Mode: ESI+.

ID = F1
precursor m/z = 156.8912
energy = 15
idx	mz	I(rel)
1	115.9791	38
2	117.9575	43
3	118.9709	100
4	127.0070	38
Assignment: Likely inorganic or metal-containing ion. A better scan would help confirm this. The spectrum may be mixed. tR 13.6 min.

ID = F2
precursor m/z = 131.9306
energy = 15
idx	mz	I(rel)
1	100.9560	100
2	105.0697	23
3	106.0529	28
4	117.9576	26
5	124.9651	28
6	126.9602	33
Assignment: Likely inorganic or metal-containing ion. tR 13.5 min.

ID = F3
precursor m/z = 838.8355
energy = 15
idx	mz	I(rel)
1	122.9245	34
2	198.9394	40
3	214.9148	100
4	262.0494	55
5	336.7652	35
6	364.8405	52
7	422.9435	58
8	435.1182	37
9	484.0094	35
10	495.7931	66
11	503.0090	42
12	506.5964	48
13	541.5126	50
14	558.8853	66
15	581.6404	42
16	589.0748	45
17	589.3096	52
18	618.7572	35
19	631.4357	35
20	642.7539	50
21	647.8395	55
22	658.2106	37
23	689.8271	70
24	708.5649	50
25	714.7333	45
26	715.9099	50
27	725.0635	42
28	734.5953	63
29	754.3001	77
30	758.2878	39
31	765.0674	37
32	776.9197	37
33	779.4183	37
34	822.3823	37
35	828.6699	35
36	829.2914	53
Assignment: Reads as salt cluster ion (C12H8O20F6Na11+). A better scan would help confirm this. tR 13.4 min.

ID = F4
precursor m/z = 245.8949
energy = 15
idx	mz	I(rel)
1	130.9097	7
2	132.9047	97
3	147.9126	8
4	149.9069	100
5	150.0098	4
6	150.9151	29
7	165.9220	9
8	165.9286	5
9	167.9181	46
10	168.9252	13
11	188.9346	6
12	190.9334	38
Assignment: Likely inorganic or metal-containing ion. tR 13.8 min.

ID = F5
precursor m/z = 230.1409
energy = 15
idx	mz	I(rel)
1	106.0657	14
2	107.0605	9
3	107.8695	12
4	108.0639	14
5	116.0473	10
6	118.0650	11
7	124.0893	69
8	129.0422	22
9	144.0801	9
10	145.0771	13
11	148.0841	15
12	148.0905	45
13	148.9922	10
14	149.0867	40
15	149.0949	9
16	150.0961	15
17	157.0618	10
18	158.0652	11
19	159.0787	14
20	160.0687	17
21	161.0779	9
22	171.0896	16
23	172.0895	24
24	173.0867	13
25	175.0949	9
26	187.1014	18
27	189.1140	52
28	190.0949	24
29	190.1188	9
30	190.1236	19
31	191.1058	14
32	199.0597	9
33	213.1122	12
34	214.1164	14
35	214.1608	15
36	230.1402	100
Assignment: Tentative composition C12H16N5+. This spectrum alone may not be enough to confirm it. Much of the strong signal is not assigned to this ion. tR 13.3 min.

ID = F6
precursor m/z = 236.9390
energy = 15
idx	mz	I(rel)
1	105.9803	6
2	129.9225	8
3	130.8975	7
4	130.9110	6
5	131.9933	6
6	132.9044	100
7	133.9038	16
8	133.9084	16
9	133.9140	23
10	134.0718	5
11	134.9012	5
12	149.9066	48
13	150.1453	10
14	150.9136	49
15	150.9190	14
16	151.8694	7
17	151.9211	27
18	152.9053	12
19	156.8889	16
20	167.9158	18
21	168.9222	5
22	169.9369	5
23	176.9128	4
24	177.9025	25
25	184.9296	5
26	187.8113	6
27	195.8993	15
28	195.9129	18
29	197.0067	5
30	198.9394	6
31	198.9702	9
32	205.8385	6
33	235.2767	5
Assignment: Likely inorganic or metal-containing ion. tR 13.7 min.

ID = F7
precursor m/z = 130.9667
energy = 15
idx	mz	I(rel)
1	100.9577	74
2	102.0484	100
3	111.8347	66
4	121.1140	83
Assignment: Likely inorganic or metal-containing ion. A better scan would help confirm this. The spectrum may be mixed. tR 13.6 min.

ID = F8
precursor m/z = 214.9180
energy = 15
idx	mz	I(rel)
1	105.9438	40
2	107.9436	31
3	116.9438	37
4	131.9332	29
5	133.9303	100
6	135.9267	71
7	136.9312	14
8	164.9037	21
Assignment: Likely inorganic or metal-containing ion. A better scan would help confirm this. tR 13.4 min.

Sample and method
Instrument: Waters SYNAPT G2-S
